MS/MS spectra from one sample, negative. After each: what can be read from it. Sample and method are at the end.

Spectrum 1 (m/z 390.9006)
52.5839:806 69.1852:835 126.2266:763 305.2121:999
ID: Likely inorganic or metal-containing ion. A better scan would help confirm this. Observed at 2.9 min. Energy setting: 57.

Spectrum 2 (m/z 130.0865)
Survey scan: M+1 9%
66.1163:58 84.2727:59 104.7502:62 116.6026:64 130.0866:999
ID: The ion is C6H12NO2-. May be an in-source fragment. Observed at 2.9 min. Energy setting: 57.

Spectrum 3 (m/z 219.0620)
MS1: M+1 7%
67.9513:14 71.0130:120[C3H3O2-] 71.0240:103[C2H3N2O-] 72.0079:19[C2H2NO2-] 73.0398:227[C2H5N2O-] 74.0238:38[C2H4NO2-] 88.0395:403[C3H6NO2-] 101.0712:25[C4H9N2O-] 103.0504:357[C3H7N2O2-] 104.0344:393[C3H6NO3-] 108.1005:19 115.0027:275[C4H3O4-] 132.0296:31[C4H6NO4- (loss of C3H5NO2)] 145.0611:375[C5H9N2O3- (loss of C2H2O3)] 175.0716:120[C6H11N2O4- (loss of CO2)] 201.0510:80[C7H9N2O5- (loss of H2O)] 219.0620:999[C7H11N2O6- precursor]
ID: [M-H]- of C7H12N2O6; a weak lead is H-ser-asp-oh, NC(CO)C(=O)NC(CC(=O)O)C(=O)O or something close to it. Likely class: Carboxylic acids and derivatives. Observed at 2.9 min. Energy setting: 57.
Structure candidates for C7H12N2O6 [M-H]-, most likely first: H-ser-asp-oh, NC(CO)C(=O)NC(CC(=O)O)C(=O)O (0.63); not listed (0.37)

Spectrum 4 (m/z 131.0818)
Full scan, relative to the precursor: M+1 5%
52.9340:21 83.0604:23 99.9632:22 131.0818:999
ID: Best ion formula, uncertain: C5H11N2O2-. Observed at 2.9 min. Energy setting: 57.

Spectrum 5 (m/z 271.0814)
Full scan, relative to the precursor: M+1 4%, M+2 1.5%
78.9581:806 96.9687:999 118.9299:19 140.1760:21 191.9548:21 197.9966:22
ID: Candidate ion formulas, none certain: C6H16N4O6P- (77% of fragment height). Observed at 2.9 min. Energy setting: 57.

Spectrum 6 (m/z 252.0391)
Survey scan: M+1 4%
78.9583:999[O3P-] 96.9688:983[H2O4P-] 124.9963:158 154.0611:592[C6H8N3O2- (loss of H3PO4)] 201.0246:160 245.0998:178
ID: Best ion formula, uncertain: C6H11N3O6P-. Likely class: Carboxylic acids and derivatives. Observed at 2.9 min. Energy setting: 57.

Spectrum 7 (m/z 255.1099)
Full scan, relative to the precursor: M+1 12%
74.0239:576[C2H4NO2-] 80.0373:136 81.0450:325[C4H5N2-] 85.0398:139[C3H5N2O-] 85.9974:26 93.0449:185[C5H5N2-] 107.0496:26 108.0562:149[C5H6N3-] 149.0824:35 150.0665:169[C7H8N3O-] 154.0494:25 154.0617:147[C6H8N3O2-] 167.0934:247[C7H11N4O- (loss of C3H4O3)] 206.1456:31 211.0326:29 211.0603:39 211.0833:999[C8H11N4O3- (loss of C2H4O)] 255.1100:517[C10H15N4O4- precursor]
ID: Likely Histidylthreonine, CC(O)C(NC(=O)C(N)Cc1c[nH]cn1)C(=O)O or a close isomer (C10H16N4O4, [M-H]-). Likely class: Carboxylic acids and derivatives. Observed at 3.0 min. Energy setting: 57.
Structure candidates for C10H16N4O4 [M-H]-, most likely first: Histidylthreonine, CC(O)C(NC(=O)C(N)Cc1c[nH]cn1)C(=O)O (0.71); not listed (0.29)

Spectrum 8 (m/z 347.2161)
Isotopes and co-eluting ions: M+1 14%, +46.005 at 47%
109.2819:109 131.0819:999[C5H11N2O2-] 132.2088:100 166.4444:95 173.1042:787[C6H13N4O2-] 210.4686:113 235.2905:115 300.4038:108
ID: The ion is C12H27N8O4-. Another ion of the same compound would help confirm this. Observed at 3.0 min. Energy setting: 57.

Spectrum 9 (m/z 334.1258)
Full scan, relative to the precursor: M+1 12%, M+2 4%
74.0237:404[C2H4NO2-] 104.0344:567[C3H6NO3-] 118.0498:369[C4H8NO3-] 128.0347:958[C5H6NO3-] 155.9534:187 247.0942:271 272.0913:227 272.1246:639[C11H18N3O5- (loss of CH2O3)] 334.1245:999[C12H20N3O8- precursor]
ID: [M-H]- of C12H21N3O8; a weak lead is Thr-Glu-Ser, CC(O)C(N)C(=O)NC(CCC(=O)O)C(=O)NC(CO)C(=O)O or something close to it. Likely class: Polypeptides. A better scan would help confirm this. Observed at 3.0 min. Energy setting: 57.
Structure candidates for C12H21N3O8 [M-H]-, most likely first: Thr-Glu-Ser, CC(O)C(N)C(=O)NC(CCC(=O)O)C(=O)NC(CO)C(=O)O (0.53); not listed (0.47)

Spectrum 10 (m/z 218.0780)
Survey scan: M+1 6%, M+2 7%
50.9793:79 70.0286:232[C3H4NO-] 73.0398:633[C2H5N2O-] 96.0081:677[C4H2NO2-] 103.0501:211[C3H7N2O2-] 114.0186:513[C4H4NO3-] 144.0771:194[C5H10N3O2- (loss of C2H2O3)] 149.9430:86 170.0565:151[C6H8N3O3- (loss of CH4O2)] 188.0680:229[C6H10N3O4- (loss of CH2O)] 200.0673:397[C7H10N3O4- (loss of H2O)] 218.0775:999[C7H12N3O5- precursor]
ID: [M-H]- of C7H13N3O5; a weak lead is Ser-Asn, NC(=O)CC(NC(=O)C(N)CO)C(=O)O or something close to it. Observed at 3.0 min. Energy setting: 57.
Structure candidates for C7H13N3O5 [M-H]-, most likely first: Ser-Asn, NC(=O)CC(NC(=O)C(N)CO)C(=O)O (0.70); not listed (0.30)

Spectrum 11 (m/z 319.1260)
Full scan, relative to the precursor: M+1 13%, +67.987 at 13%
58.0285:70[C2H4NO-] 74.0236:201[C2H4NO2-] 87.0552:120[C3H7N2O-] 104.0341:226[C3H6NO3-] 113.0347:60[C4H5N2O2-] 127.0505:402[C5H7N2O2-] 144.0769:159[C5H10N3O2-] 156.0764:82[C6H10N3O2-] 184.0731:262 214.0820:145[C8H12N3O4-] 227.1142:60 232.0932:103[C8H14N3O5- (loss of C3H5NO2)] 285.8508:59 289.1164:445 319.1258:999[C11H19N4O7- precursor]
ID: Ion C11H19N4O7-, likely [M-H]- of C11H20N4O7; structure open. Likely class: Polypeptides. Observed at 3.0 min. Energy setting: 57.
Structure candidates for C11H20N4O7 [M-H]-, most likely first: Ser-Gln-Ser, NC(=O)CCC(NC(=O)C(N)CO)C(=O)NC(CO)C(=O)O (0.10); not listed (0.90)

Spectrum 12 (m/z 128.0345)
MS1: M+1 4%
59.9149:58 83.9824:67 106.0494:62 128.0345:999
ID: Best ion formula, uncertain: C5H6NO3-. May be an in-source fragment. Observed at 3.0 min. Energy setting: 57.

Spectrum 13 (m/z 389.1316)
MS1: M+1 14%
96.0083:196[C4H2NO2-] 102.0551:202[C4H8NO2-] 127.0508:227[C5H7N2O2-] 128.0346:316[C5H6NO3-] 129.8919:137 146.0454:360[C5H8NO4-] 224.2027:140 242.0784:144 354.0929:641[C14H16N3O8- (loss of H2O + NH3)] 371.1220:999[C14H19N4O8- (loss of H2O)] 389.1312:501[C14H21N4O9- precursor]
ID: [M-H]- of C14H22N4O9; a weak lead is Asp-Gln-Glu, NC(=O)CCC(NC(=O)C(N)CC(=O)O)C(=O)NC(CCC(=O)O)C(=O)O or something close to it. Likely class: Polypeptides. Observed at 3.0 min. Energy setting: 57.
Structure candidates for C14H22N4O9 [M-H]-, most likely first: Asp-Gln-Glu, NC(=O)CCC(NC(=O)C(N)CC(=O)O)C(=O)NC(CCC(=O)O)C(=O)O (0.57); Asn-Glu-Glu, NC(=O)CC(N)C(=O)NC(CCC(=O)O)C(=O)NC(CCC(=O)O)C(=O)O (0.04); not listed (0.39)

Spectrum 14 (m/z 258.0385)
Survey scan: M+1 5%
78.9582:999[O3P-] 96.9686:42[H2O4P-] 106.9652:18 110.0476:19 110.9404:19 171.0059:638[C3H8O6P- (loss of C3H5NO2)] 200.2379:19 258.0389:167[C6H13NO8P- precursor]
ID: [M-H]- of C6H14NO8P; best candidate, uncertain: glycero-3-phosphoserine, NC(COP(=O)(O)OCC(O)CO)C(=O)O. Observed at 3.0 min. Energy setting: 57.
Structure candidates for C6H14NO8P [M-H]-, most likely first: glycero-3-phosphoserine, NC(COP(=O)(O)OCC(O)CO)C(=O)O (0.64); NC(COP(=O)(O)OC(CO)CO)C(=O)O (0.05); not listed (0.31)

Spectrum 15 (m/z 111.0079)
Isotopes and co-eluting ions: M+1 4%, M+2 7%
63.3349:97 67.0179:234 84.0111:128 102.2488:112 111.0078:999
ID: Ion C5H3O3-, likely [M-H]- of C5H4O3; structure open. Observed at 3.0 min. Energy setting: 57.

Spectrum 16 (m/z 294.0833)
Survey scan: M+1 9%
52.9620:74 88.0394:304[C3H6NO2-] 132.0296:999[C4H6NO4-] 204.0506:186[C7H10NO6- (loss of C3H6O3)] 294.0835:107[C10H16NO9- precursor]
ID: [M-H]- of C10H17NO9; best candidate, uncertain: O=C(O)CC(NCC(=O)C(O)C(O)C(O)CO)C(=O)O. Likely class: Carboxylic acids and derivatives. Observed at 3.0 min. Energy setting: 57.
Structure candidates for C10H17NO9 [M-H]-, most likely first: O=C(O)CC(NCC(=O)C(O)C(O)C(O)CO)C(=O)O (0.52); O=C(O)CC(NCC1(O)OC(CO)C(O)C1O)C(=O)O (0.04); not listed (0.44)

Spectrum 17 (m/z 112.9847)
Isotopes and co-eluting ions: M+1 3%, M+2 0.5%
56.5129:12 68.9948:999[CF3- (loss of CO2)] 85.2023:11 112.9844:38[C2F3O2- precursor]
ID: [M-H]- of C2HF3O2, probably Trifluoroacetic acid, O=C(O)C(F)(F)F. Likely class: Carboxylic acids and derivatives. A better scan would help confirm this. Observed at 3.0 min. Energy setting: 57.
Structure candidates for C2HF3O2 [M-H]-, most likely first: Trifluoroacetic acid, O=C(O)C(F)(F)F (0.77); not listed (0.23)

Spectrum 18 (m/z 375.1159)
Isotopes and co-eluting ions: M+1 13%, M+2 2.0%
69.0883:209 96.0083:431[C4H2NO2-] 113.0347:695[C4H5N2O2-] 114.0191:439[C4H4NO3-] 127.0508:720[C5H7N2O2-] 128.0344:374[C5H6NO3-] 218.9559:251 242.0782:408 268.2808:259 340.0802:302 341.2113:245 357.1046:999[C13H17N4O8- (loss of H2O)] 366.8768:242 375.1140:454[C13H19N4O9- precursor]
ID: Likely Asp-Glu-Asn, NC(=O)CC(NC(=O)C(CCC(=O)O)NC(=O)C(N)CC(=O)O)C(=O)O or a close isomer (C13H20N4O9, [M-H]-). Observed at 3.0 min. Energy setting: 57.
Structure candidates for C13H20N4O9 [M-H]-, most likely first: Asp-Glu-Asn, NC(=O)CC(NC(=O)C(CCC(=O)O)NC(=O)C(N)CC(=O)O)C(=O)O (0.72); not listed (0.28)

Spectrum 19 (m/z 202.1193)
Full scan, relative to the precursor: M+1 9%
73.0396:150[C2H5N2O-] 74.0237:72[C2H4NO2-] 145.0976:502[C6H13N2O2- (loss of C2H3NO)] 158.1293:465[C7H16N3O- (loss of CO2)] 202.1194:999[C8H16N3O3- precursor]
ID: Likely GK dipeptide, NCCCCC(NC(=O)CN)C(=O)O or a close isomer (C8H17N3O3, [M-H]-). Observed at 3.0 min. Energy setting: 57.
Structure candidates for C8H17N3O3 [M-H]-, most likely first: GK dipeptide, NCCCCC(NC(=O)CN)C(=O)O (0.72); N(6)-glycyl-lysine, NCC(=O)NCCCCC(N)C(=O)O (0.03); not listed (0.25)

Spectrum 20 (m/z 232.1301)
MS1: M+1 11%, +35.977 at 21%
73.0397:62[C2H5N2O-] 99.9248:117 128.1008:52 145.0977:442[C6H13N2O2- (loss of C3H5NO2)] 158.1289:318[C7H16N3O- (loss of C2H2O3)] 170.1302:89[C8H16N3O- (loss of CH2O3)] 198.9478:48 202.1192:859[C8H16N3O3- (loss of CH2O)] 232.1301:999[C9H18N3O4- precursor]
ID: [M-H]- of C9H19N3O4; a weak lead is Seryl-lysine, NCCCCC(NC(=O)C(N)CO)C(=O)O or something close to it. Likely class: Carboxylic acids and derivatives. Observed at 3.0 min. Energy setting: 57.
Structure candidates for C9H19N3O4 [M-H]-, most likely first: Seryl-lysine, NCCCCC(NC(=O)C(N)CO)C(=O)O (0.69); not listed (0.31)

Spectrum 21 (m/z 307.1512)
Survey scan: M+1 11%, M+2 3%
52.0390:41 101.0233:77[C4H5O3-] 145.0974:999[C6H13N2O2- (piece *NCCCCC(N)C(=O)O)] 166.1333:48 217.1201:106
ID: [M-H]- of C12H24N2O7, probably fructosyl-lysine, NC(CCCCNCC(=O)C(O)C(O)C(O)CO)C(=O)O. Observed at 3.0 min. Energy setting: 57.
Structure candidates for C12H24N2O7 [M-H]-, most likely first: fructosyl-lysine, NC(CCCCNCC(=O)C(O)C(O)C(O)CO)C(=O)O (0.85); not listed (0.15)

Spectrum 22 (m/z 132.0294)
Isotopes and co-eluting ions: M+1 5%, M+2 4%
50.7836:190 71.0128:270[C3H3O2- (loss of CH3NO2)] 83.2804:233 88.0394:999[C3H6NO2- (loss of CO2)] 89.1897:222 98.2937:254 125.4085:216 132.0302:364[C4H6NO4- precursor]
ID: Ion C4H6NO4-, likely [M-H]- of C4H7NO4; structure open. A better scan would help confirm this. Observed at 3.0 min. Energy setting: 57.
Structure candidates for C4H7NO4 [M-H]-, most likely first: Aspartic acid, NC(CC(=O)O)C(=O)O (0.37); Iminodiacetic acid, O=C(O)CNCC(=O)O (0.09); CC(OC(=O)O)C(N)=O (in silico) (0.03); not listed (0.51)

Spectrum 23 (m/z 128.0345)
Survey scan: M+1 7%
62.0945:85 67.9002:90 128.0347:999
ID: Best ion formula, uncertain: C5H6NO3-. A better scan would help confirm this. Observed at 3.1 min. Energy setting: 57.

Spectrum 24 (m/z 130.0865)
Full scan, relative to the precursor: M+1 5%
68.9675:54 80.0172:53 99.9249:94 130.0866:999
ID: Best ion formula, uncertain: C6H12NO2-. Observed at 3.1 min. Energy setting: 57.

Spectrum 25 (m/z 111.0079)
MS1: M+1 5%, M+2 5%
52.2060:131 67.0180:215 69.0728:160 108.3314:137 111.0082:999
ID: The ion is C5H3O3-. A better scan would help confirm this. Observed at 3.1 min. Energy setting: 57.

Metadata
Acquired on: Thermo Q Exactive HF hybrid Orbitrap
Study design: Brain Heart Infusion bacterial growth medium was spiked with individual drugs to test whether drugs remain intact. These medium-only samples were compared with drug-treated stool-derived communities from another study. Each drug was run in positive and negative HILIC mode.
Run type: pooled QC
This injection: chromatography: HILIC; ACQUITY UPLC BEH Amide (150 x 2.1mm,1.7um); factor: Pool; material: Media
Data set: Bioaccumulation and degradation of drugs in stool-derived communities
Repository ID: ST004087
